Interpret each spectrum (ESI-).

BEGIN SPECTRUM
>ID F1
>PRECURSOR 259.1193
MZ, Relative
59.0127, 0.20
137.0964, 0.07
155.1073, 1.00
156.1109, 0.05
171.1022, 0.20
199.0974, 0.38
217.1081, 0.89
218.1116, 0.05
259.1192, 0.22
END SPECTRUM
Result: Mass differences fit C2H2O to 217.1081, C2H4O2 to 199.0974. Collision energy 27.5.

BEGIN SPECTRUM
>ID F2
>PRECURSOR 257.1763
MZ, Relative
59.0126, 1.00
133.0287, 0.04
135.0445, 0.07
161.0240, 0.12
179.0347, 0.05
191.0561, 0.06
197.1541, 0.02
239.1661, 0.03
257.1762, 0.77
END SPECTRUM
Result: Likely formula C14H26O4 ([M-H]-, ion C14H25O4-). Collision energy 27.5.

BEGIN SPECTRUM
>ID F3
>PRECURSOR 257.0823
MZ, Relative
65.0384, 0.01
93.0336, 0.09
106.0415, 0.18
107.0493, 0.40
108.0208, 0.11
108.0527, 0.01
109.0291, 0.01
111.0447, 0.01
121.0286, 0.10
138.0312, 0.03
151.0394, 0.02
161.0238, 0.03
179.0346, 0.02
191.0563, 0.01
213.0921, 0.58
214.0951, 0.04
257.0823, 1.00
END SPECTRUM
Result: Mass differences fit CO2 to 213.0921. By mass alone: 108.0208 C4H2N3O-, 106.0415 C5H4N3-. Collision energy 27.5.

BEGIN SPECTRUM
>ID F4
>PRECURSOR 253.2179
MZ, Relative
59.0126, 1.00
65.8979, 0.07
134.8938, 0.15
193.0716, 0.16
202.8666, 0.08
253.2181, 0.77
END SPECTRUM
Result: Best ion formula, uncertain: C16H29O2-. Collision energy 27.5.

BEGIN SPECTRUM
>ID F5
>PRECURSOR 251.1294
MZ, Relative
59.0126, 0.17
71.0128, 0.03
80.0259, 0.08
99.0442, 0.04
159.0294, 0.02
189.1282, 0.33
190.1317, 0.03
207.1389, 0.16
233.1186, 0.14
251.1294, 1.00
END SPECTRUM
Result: Likely formula C14H20O4 ([M-H]-, ion C14H19O4-). Estimated probability 0.85. Collision energy 27.5.
Annotated peaks: 251.1294 precursor; 233.1186 C14H17O3- (loss of H2O); 207.1389 C13H19O2- (loss of CO2); 189.1282 C13H17O- (loss of CH2O3)

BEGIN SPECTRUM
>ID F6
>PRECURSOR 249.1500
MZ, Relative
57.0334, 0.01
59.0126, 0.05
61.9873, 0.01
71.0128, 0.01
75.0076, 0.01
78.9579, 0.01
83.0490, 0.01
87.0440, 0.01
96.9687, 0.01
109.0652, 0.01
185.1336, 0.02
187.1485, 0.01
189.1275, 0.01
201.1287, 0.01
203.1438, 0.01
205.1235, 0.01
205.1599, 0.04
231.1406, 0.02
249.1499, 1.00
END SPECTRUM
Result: Ion formula C15H21O3-; adduct and structure open. Collision energy 27.5.

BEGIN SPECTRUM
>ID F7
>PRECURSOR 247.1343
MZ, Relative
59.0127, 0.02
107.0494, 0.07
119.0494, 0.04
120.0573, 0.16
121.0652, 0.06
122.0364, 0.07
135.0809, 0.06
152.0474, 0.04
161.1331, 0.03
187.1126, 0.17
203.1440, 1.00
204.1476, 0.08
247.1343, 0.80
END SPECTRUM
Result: Mass differences fit CO2 to 203.1440, C2H4O2 to 187.1126. Candidate ion formulas, none certain: C15H19O3- (36% of fragment height). Under C15H19O3-: peaks explained: 203.1440 C14H19O-, 187.1126 C13H15O-, 121.0652 C8H9O-. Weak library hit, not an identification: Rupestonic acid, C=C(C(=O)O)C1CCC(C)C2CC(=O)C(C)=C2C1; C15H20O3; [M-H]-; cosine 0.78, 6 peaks. Collision energy 27.5.

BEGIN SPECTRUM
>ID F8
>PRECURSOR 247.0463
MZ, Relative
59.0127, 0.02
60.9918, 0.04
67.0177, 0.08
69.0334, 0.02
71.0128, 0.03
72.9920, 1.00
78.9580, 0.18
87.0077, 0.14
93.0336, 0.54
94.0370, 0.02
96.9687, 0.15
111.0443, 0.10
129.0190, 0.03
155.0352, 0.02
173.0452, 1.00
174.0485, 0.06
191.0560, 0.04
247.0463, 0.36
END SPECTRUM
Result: Ion formula C9H11O8-; adduct and structure open. Collision energy 27.5.

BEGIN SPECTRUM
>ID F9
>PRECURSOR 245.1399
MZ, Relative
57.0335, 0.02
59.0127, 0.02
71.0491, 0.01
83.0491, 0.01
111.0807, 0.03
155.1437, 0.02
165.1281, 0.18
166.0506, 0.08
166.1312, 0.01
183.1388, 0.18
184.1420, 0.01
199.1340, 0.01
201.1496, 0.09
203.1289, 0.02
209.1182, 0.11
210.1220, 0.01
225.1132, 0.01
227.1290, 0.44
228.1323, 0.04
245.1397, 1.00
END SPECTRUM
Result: Tentatively 5-hydroxydodecanedioic acid, O=C(O)CCCCCCC(O)CCCC(=O)O or a related isomer (C12H22O5, [M-H]-). Estimated probability 0.50. Collision energy 27.5.
Candidates for C12H22O5 [M-H]-, with the chance of each: 5-hydroxydodecanedioic acid, O=C(O)CCCCCCC(O)CCCC(=O)O, p=20%; 6-hydroxydodecanedioic acid, O=C(O)CCCCCC(O)CCCCC(=O)O, p=16%; 4-hydroxydodecanedioic acid, O=C(O)CCCCCCCC(O)CCC(=O)O (in silico), p=6%; none of these, p=58%
Annotated peaks: 245.1397 precursor; 227.1290 C12H19O4- (loss of H2O); 209.1182 C12H17O3- (loss of 2 H2O); 203.1289 C10H19O4- (loss of C2H2O); 201.1496 C11H21O3- (loss of CO2); 183.1388 C11H19O2- (loss of CH2O3); 165.1281 C11H17O- (loss of CH4O4); 155.1437 C10H19O- (loss of C2H2O4)

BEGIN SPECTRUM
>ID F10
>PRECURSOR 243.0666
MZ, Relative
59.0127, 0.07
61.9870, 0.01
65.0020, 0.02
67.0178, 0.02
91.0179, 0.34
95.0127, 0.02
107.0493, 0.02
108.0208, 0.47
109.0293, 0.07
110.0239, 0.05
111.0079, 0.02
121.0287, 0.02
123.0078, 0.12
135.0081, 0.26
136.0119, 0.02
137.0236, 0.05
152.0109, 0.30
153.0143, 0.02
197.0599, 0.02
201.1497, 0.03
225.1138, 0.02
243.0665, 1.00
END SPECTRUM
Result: Ion formula C14H11O4-; adduct and structure open. Collision energy 27.5.

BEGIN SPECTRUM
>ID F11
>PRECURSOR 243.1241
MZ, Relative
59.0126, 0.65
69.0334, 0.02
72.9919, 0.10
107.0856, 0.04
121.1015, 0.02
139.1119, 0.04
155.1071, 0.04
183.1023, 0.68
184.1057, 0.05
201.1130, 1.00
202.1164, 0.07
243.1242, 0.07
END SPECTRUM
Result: Mass differences fit C2H2O to 201.1130, C2H4O2 to 183.1023. Collision energy 27.5.

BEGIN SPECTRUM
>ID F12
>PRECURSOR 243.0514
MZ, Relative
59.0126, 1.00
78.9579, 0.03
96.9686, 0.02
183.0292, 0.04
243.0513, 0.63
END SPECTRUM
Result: Likely formula C10H12O7 ([M-H]-, ion C10H11O7-). Collision energy 27.5.

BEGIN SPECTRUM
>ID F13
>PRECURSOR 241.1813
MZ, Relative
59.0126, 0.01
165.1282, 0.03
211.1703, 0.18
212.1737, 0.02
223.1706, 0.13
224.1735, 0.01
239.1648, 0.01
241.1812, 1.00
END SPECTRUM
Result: Likely formula C14H26O3 ([M-H]-, ion C14H25O3-). Estimated probability 0.98. Collision energy 27.5.
Annotated peaks: 241.1812 precursor; 223.1706 C14H23O2- (loss of H2O); 211.1703 C13H23O2- (loss of CH2O); 165.1282 C11H17O- (loss of C3H8O2)

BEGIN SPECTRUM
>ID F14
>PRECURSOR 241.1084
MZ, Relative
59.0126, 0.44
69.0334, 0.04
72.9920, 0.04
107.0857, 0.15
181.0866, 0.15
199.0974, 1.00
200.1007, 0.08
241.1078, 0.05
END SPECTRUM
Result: Mass differences fit C2H2O to 199.0974, C2H4O2 to 181.0866. Collision energy 27.5.

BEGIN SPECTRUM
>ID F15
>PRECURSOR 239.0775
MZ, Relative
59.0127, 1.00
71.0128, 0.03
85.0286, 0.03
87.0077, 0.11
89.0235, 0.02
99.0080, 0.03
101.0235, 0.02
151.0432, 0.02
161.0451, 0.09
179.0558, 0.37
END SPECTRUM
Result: Best ion formula, uncertain: C8H15O8-. This spectrum alone may not be enough to confirm it. Collision energy 27.5.

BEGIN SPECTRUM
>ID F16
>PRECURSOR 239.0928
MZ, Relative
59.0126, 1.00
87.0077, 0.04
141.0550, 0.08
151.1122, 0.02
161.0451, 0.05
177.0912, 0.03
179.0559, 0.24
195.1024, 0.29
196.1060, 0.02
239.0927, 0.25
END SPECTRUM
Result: Best ion formula, uncertain: C12H15O5-. This spectrum alone may not be enough to confirm it. Collision energy 27.5.

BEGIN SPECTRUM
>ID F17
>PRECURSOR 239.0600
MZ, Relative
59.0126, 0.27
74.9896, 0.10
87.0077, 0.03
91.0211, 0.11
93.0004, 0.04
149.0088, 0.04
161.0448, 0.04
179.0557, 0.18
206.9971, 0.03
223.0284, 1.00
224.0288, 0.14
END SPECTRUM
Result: Candidate ion formulas, none certain: C8H15O6S- (24% of fragment height). Collision energy 27.5.

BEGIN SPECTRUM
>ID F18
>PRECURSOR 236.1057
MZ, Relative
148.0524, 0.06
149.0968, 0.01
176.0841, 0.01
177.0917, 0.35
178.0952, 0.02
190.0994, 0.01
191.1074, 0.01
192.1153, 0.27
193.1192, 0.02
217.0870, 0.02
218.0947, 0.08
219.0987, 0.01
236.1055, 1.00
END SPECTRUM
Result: Mass differences fit H2O to 218.0947, CO2 to 192.1153. Collision energy 27.5.

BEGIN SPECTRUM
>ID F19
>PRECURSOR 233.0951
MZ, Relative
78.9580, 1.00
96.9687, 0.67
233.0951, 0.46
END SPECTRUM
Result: Likely formula C10H19O4P ([M-H]-, ion C10H18O4P-). Collision energy 27.5.

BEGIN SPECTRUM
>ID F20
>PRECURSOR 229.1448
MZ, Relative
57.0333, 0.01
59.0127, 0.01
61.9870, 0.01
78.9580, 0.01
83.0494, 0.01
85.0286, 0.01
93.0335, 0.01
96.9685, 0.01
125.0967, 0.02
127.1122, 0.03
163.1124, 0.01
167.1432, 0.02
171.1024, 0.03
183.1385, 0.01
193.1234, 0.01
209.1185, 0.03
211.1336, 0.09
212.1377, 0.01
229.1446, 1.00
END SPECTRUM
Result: Mass differences fit H2O to 211.1336, CH2O2 to 183.1385. Candidate ion formulas, none certain: C12H21O4- (21% of fragment height). Under C12H21O4-: main product ions: 211.1336 C12H19O3-, 193.1234 C12H17O2-, 183.1385 C11H19O2-, 171.1024 C9H15O3-, 163.1124 C11H15O-, 127.1122 C8H15O-, 125.0967 C8H13O-. Collision energy 27.5.

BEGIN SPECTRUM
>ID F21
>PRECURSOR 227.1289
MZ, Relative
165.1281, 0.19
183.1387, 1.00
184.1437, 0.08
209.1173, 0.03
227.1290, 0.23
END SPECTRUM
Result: Best ion formula, uncertain: C12H19O4-. This spectrum alone may not be enough to confirm it. Estimated probability 0.83. Collision energy 27.5.
Annotated peaks: 227.1290 precursor; 183.1387 C11H19O2- (loss of CO2); 165.1281 C11H17O- (loss of CH2O3)

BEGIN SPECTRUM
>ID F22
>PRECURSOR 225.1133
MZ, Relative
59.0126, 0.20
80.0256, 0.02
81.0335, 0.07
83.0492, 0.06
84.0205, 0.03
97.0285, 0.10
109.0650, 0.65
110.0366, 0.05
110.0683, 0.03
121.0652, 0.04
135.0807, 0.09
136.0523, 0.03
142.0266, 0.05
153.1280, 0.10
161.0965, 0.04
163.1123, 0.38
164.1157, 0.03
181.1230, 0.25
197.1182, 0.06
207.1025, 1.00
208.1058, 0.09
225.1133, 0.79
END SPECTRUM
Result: Best ion formula, uncertain: C12H17O4-. This spectrum alone may not be enough to confirm it. Estimated probability 0.76. Collision energy 27.5.
Annotated peaks: 225.1133 precursor; 207.1025 C12H15O3- (loss of H2O); 197.1182 C11H17O3- (loss of CO); 181.1230 C11H17O2- (loss of CO2); 163.1123 C11H15O- (loss of CH2O3); 153.1280 C10H17O- (loss of C2O3)

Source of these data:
Source given for the study: Solidago canadensis
Instrument: Q Exactive
Project: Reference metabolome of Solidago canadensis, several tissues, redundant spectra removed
